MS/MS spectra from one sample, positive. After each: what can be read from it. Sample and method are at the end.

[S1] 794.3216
[137.0593,11] = C8H9O2+|[151.0385,23] = C8H7O3+|[163.0750,13] = C10H11O2+|[167.0701,18] = C9H11O3+|[177.0542,14] = C10H9O3+|[181.0492,28] = C9H9O4+|[181.0851,15] = C10H13O3+|[191.0699,90] = C11H11O3+|[209.0804,100] = C11H13O4+|[235.0961,10] = C13H15O4+|[263.0911,21] = C14H15O5+|[385.1263,10]|[387.1429,26] = C21H23O7+|[417.1524,14] = C32H19N+•
Result: Tentatively COc1cc(C(O)C(CO)Oc2c(OC)cc(C3OC(c4cc(OC)c(O)c(OC)c4)C4COCC34)cc2OC)ccc1OC1OC(CO)C(O)C(O)C1O or a related isomer (C38H48O17, [M+NH4]+). Confidence 0.52. RT 5.0 min.

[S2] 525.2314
[82.9159,2]|[198.0837,2]|[203.0518,22] = C6H12NaO6+|[275.1975,12] = C16H28NaO2+|[277.1767,6] = C15H26NaO3+|[335.3543,2]|[335.3922,4]|[345.2390,30] = C20H34NaO3+|[439.2309,3] = C21H36NaO8+ (loss of C3H2O3)|[463.2281,7]|[481.2397,27] = C23H38NaO9+ (loss of CO2)|[489.3244,2]|[507.2186,20] = C24H36NaO10+ (loss of H2O)|[525.2289,100] = C24H38NaO11+ precursor
Result: Likely formula C24H38O11 ([M+Na]+, ion C24H38NaO11+). A better scan would help confirm this. Confidence 0.92. RT 5.6 min.

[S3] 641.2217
[167.0698,21] = C9H11O3+|[173.0592,8] = C11H9O2+|[181.0490,34] = C9H9O4+|[225.0751,8] = C11H13O5+|[233.0811,11] = C13H13O4+|[234.0875,7]|[235.0957,7] = C13H15O4+|[357.1313,11]|[385.1271,46] = C21H21O7+|[415.1371,8] = C22H23O8+|[416.1482,18] = C22H24O8+•|[417.1530,21] = C22H25O8+|[611.2081,8]|[641.2219,100] = C33H37O13+ precursor
Result: Tentative composition C33H37O13+. Confidence 0.53. RT 5.3 min.

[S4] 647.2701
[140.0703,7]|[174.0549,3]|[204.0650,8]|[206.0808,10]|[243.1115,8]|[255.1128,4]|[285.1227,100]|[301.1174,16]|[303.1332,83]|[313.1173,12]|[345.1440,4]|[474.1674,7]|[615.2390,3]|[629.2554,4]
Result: Composition C33H43O13+; not identified further. A better scan would help confirm this. Much of the strong signal is not assigned to this ion. RT 5.3 min.

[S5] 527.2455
[243.0471,8] = C8H12NaO7+|[245.0626,7] = C8H14NaO7+|[261.1823,5] = C15H26NaO2+|[263.1975,7] = C15H28NaO2+|[279.1924,16] = C15H28NaO3+|[287.0367,48] = C9H12NaO9+|[289.0522,78] = C9H14NaO9+|[441.2432,3]|[483.2554,17] = C23H40NaO9+ (loss of CO2)|[527.2448,100] = C24H40NaO11+ precursor
Result: Likely formula C24H40O11 ([M+Na]+, ion C24H40NaO11+). Confidence 0.89. RT 5.1 min.

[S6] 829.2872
[167.0695,4] = C9H11O3+|[201.0366,5] = C6H10NaO6+|[203.0524,6] = C6H12NaO6+|[205.0474,5] = C9H10NaO4+|[381.1136,4] = C25H17O4+|[395.1302,9]|[408.1172,3] = C21H21NaO7+•|[411.1254,7] = C17H24NaO10+|[429.1906,3]|[440.1440,12] = C22H25NaO8+•|[619.2171,8] = C32H36NaO11+|[649.2131,3]|[667.2360,16] = C33H40NaO13+|[829.2880,100] = C39H50NaO18+ precursor
Result: Likely formula C39H50O18 ([M+Na]+, ion C39H50NaO18+). Class: Lignan glycosides. Confidence 0.89. RT 5.0 min.
Possible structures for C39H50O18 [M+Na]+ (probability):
  COc1cc(C2OCC3C(c4cc(OC)c(OC(CO)C(O)c5cc(OC)c(OC6OC(CO)C(O)C(O)C6O)c(OC)c5)c(OC)c4)OCC23)cc(OC)c1O (29%)
  COc1cc(C(O)C(CO)Oc2c(OC)cc(C3OCC4C(c5cc(OC)c(OC6OC(CO)C(O)C(O)C6O)c(OC)c5)OCC34)cc2OC)cc(OC)c1O (7%)
  COc1cc(C2OCC3C(c4cc(OC)c(OC(CO)C(O)c5ccc(OC)c(OC6OC(CO)C(O)C(O)C6O)c5OC)c(OC)c4)OCC23)cc(OC)c1O (in silico) (3%)
  not listed (61%)

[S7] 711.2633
[137.0594,25] = C8H9O2+|[161.0593,15] = C10H9O2+|[167.0699,100] = C9H11O3+|[175.0750,81] = C11H11O2+|[187.0753,14] = C12H11O2+|[191.0700,20] = C11H11O3+|[193.0856,52] = C11H13O3+|[319.0952,31] = C20H15O4+|[321.1116,32] = C20H17O4+|[339.1227,30] = C20H19O5+|[341.1358,16]|[351.1219,31] = C21H19O5+|[352.1299,15] = C21H20O5+•|[353.1377,28] = C21H21O5+
Result: Tentative composition C37H43O14+. Confidence 0.88. RT 4.9 min.

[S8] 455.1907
[69.0341,4]|[83.0496,3]|[85.0290,4]|[107.0857,3]|[127.0388,6] = C6H7O3+|[133.0646,100] = C9H9O+|[135.0803,4] = C9H11O+|[145.0498,2]|[147.1169,2]|[163.1111,4]|[173.1322,7] = C13H17+|[189.1270,31] = C13H17O+|[191.1426,88] = C13H19O+|[207.1375,31] = C13H19O2+
Result: Tentative composition C22H31O10+. Confidence 0.51. RT 5.0 min.

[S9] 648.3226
[95.0857,10] = C7H11+|[105.0700,21] = C8H9+|[119.0855,24] = C9H11+|[133.1009,30] = C10H13+|[135.1166,19] = C10H15+|[136.0615,100] = C4H10NO4+|[175.1477,67] = C13H19+|[241.1076,5] = C12H17O5+|[250.1296,6] = C10H20NO6+|[376.1608,7] = C16H26NO9+|[394.1708,9] = C16H28NO10+|[412.1802,9] = C16H30NO11+|[438.1604,12] = C17H28NO12+|[456.1711,53] = C17H30NO13+
Result: Tentative composition C30H50NO14+. Another ion of the same compound would help confirm this. Confidence 0.71. RT 5.0 min.

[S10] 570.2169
[61.0291,2]|[69.0339,3]|[85.0288,63] = C4H5O2+|[91.0545,100] = C7H7+|[97.0286,13] = C5H5O2+|[109.0286,5] = C6H5O2+|[127.0388,26] = C6H7O3+|[145.0492,65] = C6H9O4+|[163.0597,17] = C6H11O5+|[229.0852,3]
Result: Tentatively O=C(OCc1ccccc1)c1ccccc1OC1OC(COC2OC(CO)C(O)C(O)C2O)C(O)C(O)C1O or a related isomer (C26H32O13, [M+NH4]+). Confidence 0.52. RT 5.0 min.
Possible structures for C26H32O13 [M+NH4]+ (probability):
  O=C(OCc1ccccc1)c1ccccc1OC1OC(COC2OC(CO)C(O)C(O)C2O)C(O)C(O)C1O (18%)
  not listed (82%)

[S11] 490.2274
[57.0342,5] = C3H5O+|[71.0497,53] = C4H7O+|[75.0445,4] = C3H7O2+|[83.0495,4] = C5H7O+|[85.0288,100] = C4H5O2+|[111.0441,4] = C6H7O2+|[127.0388,4]|[129.0545,70] = C6H9O3+|[145.0493,4] = C6H9O4+|[146.0809,3]|[147.0648,27] = C6H11O4+|[164.0915,8] = C6H14NO4+|[165.0906,14] = C10H13O2+
Result: Tentatively Eugenol rutinoside, C=CCc1ccc(OC2OC(COC3OC(C)C(O)C(O)C3O)C(O)C(O)C2O)c(OC)c1 or a related isomer (C22H32O11, [M+NH4]+). Confidence 0.52. RT 4.8 min.
Possible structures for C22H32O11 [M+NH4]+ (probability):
  Eugenol rutinoside, C=CCc1ccc(OC2OC(COC3OC(C)C(O)C(O)C3O)C(O)C(O)C2O)c(OC)c1 (35%)
  not listed (65%)

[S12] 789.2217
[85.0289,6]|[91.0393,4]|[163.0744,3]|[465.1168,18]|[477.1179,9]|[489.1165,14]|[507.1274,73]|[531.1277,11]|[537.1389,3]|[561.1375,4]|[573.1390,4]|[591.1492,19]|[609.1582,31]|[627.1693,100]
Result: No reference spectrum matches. No confident formula. Neutral losses: C6H10O5 to 627.1693, C6H12O6 to 609.1582, C12H20O10 to 465.1168. By mass alone: 85.0289 C4H5O2+. RT 4.8 min.

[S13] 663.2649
[323.1019,6] = C18H15N2O4+|[442.1744,13]|[460.1875,17] = C26H26N3O5+|[472.1493,18] = C26H22N3O6+|[473.1574,43]|[474.1649,37] = C26H24N3O6+|[477.1894,6]|[492.1730,9]|[504.1754,13] = C27H26N3O7+|[505.1833,100] = C24H29N2O10+|[506.1907,31] = C27H28N3O7+|[523.1939,15] = C27H29N3O8+•|[613.2283,11] = C33H33N4O8+ (loss of CH6O2)|[645.2552,14] = C34H37N4O9+ (loss of H2O)
Result: Tentative composition C34H39N4O10+. Confidence 0.50. RT 5.2 min.

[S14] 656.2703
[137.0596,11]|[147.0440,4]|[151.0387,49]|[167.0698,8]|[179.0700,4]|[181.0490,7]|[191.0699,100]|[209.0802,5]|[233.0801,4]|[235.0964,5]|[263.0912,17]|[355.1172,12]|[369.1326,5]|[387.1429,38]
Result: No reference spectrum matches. Formula candidates: C34H42NO12+, score 0.41. RT 5.2 min.

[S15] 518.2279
[110.0966,2] = C7H12N+|[226.0861,1]|[244.0963,36] = C14H14NO3+|[246.1119,4] = C14H16NO3+|[258.1120,4] = C15H16NO3+|[313.1540,11] = C18H21N2O3+|[315.1694,6] = C18H23N2O3+|[500.2204,1]|[518.2276,100] = C29H32N3O6+ precursor
Result: Likely formula C29H31N3O6 ([M+H]+, ion C29H32N3O6+). Confidence 0.83. RT 5.0 min.

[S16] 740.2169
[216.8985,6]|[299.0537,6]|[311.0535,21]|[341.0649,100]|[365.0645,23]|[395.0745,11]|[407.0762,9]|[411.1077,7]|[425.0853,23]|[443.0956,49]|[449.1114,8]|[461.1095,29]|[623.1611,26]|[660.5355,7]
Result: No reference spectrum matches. Formula candidates: C34H39NNaO16+, score 0.10. RT 5.5 min.

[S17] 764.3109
[137.0594,16] = C8H9O2+|[151.0387,49] = C8H7O3+|[167.0700,8] = C9H11O3+|[181.0491,12] = C9H9O4+|[191.0698,100] = C11H11O3+|[203.0695,5] = C12H11O3+|[209.0809,7] = C11H13O4+|[233.0806,5] = C13H13O4+|[235.0960,7] = C13H15O4+|[263.0908,26] = C14H15O5+|[327.1218,6] = C19H19O5+|[355.1169,17] = C20H19O6+|[369.1331,7] = C21H21O6+|[387.1429,61] = C21H23O7+
Result: Tentatively COc1cc(C2OC(c3cc(OC)c(OC(CO)C(O)c4ccc(OC5OC(CO)C(O)C(O)C5O)c(OC)c4)c(OC)c3)C3COCC23)ccc1O or a related isomer (C37H46O16, [M+NH4]+). Confidence 0.52. RT 5.0 min.

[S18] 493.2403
[64.9215,1]|[104.1056,2]|[119.0856,2] = C9H11+|[219.2412,2]|[245.1143,3] = C13H18NaO3+|[313.1762,16] = C18H26NaO3+|[315.1918,14] = C18H28NaO3+|[335.3149,2]|[335.3504,4]|[335.3840,4]|[493.2388,100] = C24H38NaO9+ precursor
Result: Tentative composition C24H38NaO9+. Confidence 0.66. RT 5.4 min.

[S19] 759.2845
[81.0339,11] = C5H5O+|[113.0600,9] = C6H9O2+|[131.0488,24] = C9H7O+|[137.0598,19] = C8H9O2+|[151.0751,9] = C9H11O2+|[161.0592,8] = C10H9O2+|[163.0751,100] = C10H11O2+|[167.0698,30] = C9H11O3+|[181.0489,14] = C9H9O4+|[191.0690,21]|[193.0856,35] = C11H13O3+|[205.0861,10] = C12H13O3+|[235.0959,7] = C13H15O4+|[759.2786,18] = C38H47O16+ precursor
Result: Tentative composition C38H47O16+. A better scan would help confirm this. Confidence 0.74. RT 5.0 min.

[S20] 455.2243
[127.0388,2]|[133.0646,11] = C9H9O+|[189.1269,3]|[207.1380,3]|[293.1717,86] = C15H26NaO4+|[455.2240,100] = C21H36NaO9+ precursor
Result: Tentative composition C21H36NaO9+. Confidence 0.73. RT 5.1 min.

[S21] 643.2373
[167.0699,32] = C9H11O3+|[168.0731,12]|[181.0492,75] = C9H9O4+|[182.0524,28]|[191.0699,100] = C11H11O3+|[192.0734,47]|[225.0760,17] = C11H13O5+|[226.0798,10]|[233.0803,10] = C13H13O4+|[236.0998,8]|[263.0907,19] = C14H15O5+|[264.0946,13] = C21H12+•|[386.1311,9]|[418.1576,15]
Result: Tentatively HDPP-syringaresinol, COc1cc(C(=O)C(CO)Oc2c(OC)cc(C3OCC4C(c5cc(OC)c(O)c(OC)c5)OCC34)cc2OC)cc(OC)c1O or a related isomer (C33H38O13, [M+H]+). The candidate was generated in silico. Class: Furanoid lignans. Confidence 0.89. RT 5.2 min.
Possible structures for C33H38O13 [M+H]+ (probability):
  HDPP-syringaresinol, COc1cc(C(=O)C(CO)Oc2c(OC)cc(C3OCC4C(c5cc(OC)c(O)c(OC)c5)OCC34)cc2OC)cc(OC)c1O (in silico) (89%)
  not listed (11%)

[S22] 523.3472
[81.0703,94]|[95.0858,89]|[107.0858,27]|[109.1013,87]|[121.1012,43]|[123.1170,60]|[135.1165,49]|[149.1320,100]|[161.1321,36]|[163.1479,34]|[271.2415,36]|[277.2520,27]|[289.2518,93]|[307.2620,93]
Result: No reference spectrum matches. No confident formula. By mass alone: 163.1479 C12H19+, 161.1321 C12H17+, 149.1320 C11H17+, 135.1165 C10H15+, 123.1170 C9H15+, 121.1012 C9H13+, 109.1013 C8H13+, 107.0858 C8H11+, 95.0858 C7H11+, 81.0703 C6H9+. RT 5.2 min.

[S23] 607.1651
[188.0699,8]|[258.1845,17]|[295.0590,25] = C17H11O5+|[325.0695,100] = C18H13O6+|[335.3970,7]|[349.0702,25] = C20H13O6+|[379.0794,8]|[391.0824,12]|[409.0912,25] = C22H17O8+|[420.2373,40]|[427.1011,29] = C22H19O9+|[445.1127,8] = C22H21O10+|[445.2480,6]|[607.1609,6] = C28H31O15+ precursor
Result: Likely formula C28H30O15 ([M+H]+, ion C28H31O15+). A better scan would help confirm this. Confidence 0.86. RT 5.6 min.

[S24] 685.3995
[81.0703,39] = C6H9+|[95.0859,37] = C7H11+|[109.1012,37] = C8H13+|[121.1017,16] = C9H13+|[123.1169,24] = C9H15+|[135.1166,19] = C10H15+|[147.1161,10] = C11H15+|[149.1326,43] = C11H17+|[161.1322,12] = C12H17+|[163.1479,16] = C12H19+|[271.2420,22] = C20H31+|[277.2513,16]|[289.2519,62] = C20H33O+|[307.2626,100] = C20H35O2+
Result: Likely formula C32H60O15 ([M+H]+, ion C32H61O15+). Confidence 0.74. RT 4.9 min.

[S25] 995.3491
[175.0362,12] = C8H8NaO3+|[201.0355,2]|[205.0462,3]|[313.0699,2]|[365.1236,2] = C18H21O8+|[410.1338,2] = C21H23NaO7+•|[429.1520,4] = C21H26NaO8+|[440.1445,5] = C22H25NaO8+•|[453.1525,4]|[483.1613,2]|[637.2235,14] = C32H38NaO12+|[785.2734,12]|[815.2883,2] = C42H48NaO15+|[995.3492,100] = C48H60NaO21+ precursor
Result: Likely formula C48H60O21 ([M+Na]+, ion C48H60NaO21+). Confidence 0.89. RT 5.3 min.

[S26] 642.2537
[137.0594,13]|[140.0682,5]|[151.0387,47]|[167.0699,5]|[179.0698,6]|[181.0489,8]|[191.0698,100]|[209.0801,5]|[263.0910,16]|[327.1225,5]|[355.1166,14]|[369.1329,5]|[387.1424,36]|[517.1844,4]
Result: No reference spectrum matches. Formula candidates: C31H41NNaO12+, score 0.09. RT 5.1 min.

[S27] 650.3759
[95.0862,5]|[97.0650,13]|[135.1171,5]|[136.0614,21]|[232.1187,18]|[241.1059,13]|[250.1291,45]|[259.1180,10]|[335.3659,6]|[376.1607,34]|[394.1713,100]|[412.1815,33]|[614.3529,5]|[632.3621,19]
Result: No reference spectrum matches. No confident formula. By mass alone: 97.0650 C6H9O+, 95.0862 C7H11+. RT 5.5 min.

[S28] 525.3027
[81.0701,1]|[95.0857,1]|[109.1013,1]|[123.1167,1]|[149.1323,1]|[201.0359,1]|[203.0521,5] = C6H12NaO6+|[209.1140,2] = C10H18NaO3+|[291.2656,2] = C18H36NaO+|[309.2759,2] = C18H38NaO2+|[339.1768,3] = C16H28NaO6+|[345.2392,38] = C20H34NaO3+|[347.2548,15] = C20H36NaO3+|[525.3019,100] = C26H46NaO9+ precursor
Result: Likely formula C26H46O9 ([M+Na]+, ion C26H46NaO9+). A better scan would help confirm this. Confidence 0.88. RT 5.0 min.

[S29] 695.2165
[136.0617,15]|[272.2243,7]|[325.0692,8] = C16H14NaO6+|[367.1153,37] = C19H20NaO6+|[395.1121,100] = C20H20NaO7+|[413.1224,16]|[451.1351,11] = C23H24NaO8+|[469.1470,62] = C23H26NaO9+|[487.1574,15] = C23H28NaO10+|[497.1423,21] = C24H26NaO10+|[515.1544,24] = C24H28NaO11+|[533.1661,21]|[677.2057,7] = C30H38NaO16+ (loss of H2O)|[679.7139,7]
Result: Tentative composition C30H40NaO17+. Confidence 0.69. RT 5.1 min.

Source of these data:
Organism or sample type: Celtis occidentalis
Instrument: Orbitrap Fusion
This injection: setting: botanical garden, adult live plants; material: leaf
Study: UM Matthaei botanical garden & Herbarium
Tags: Plant peptides
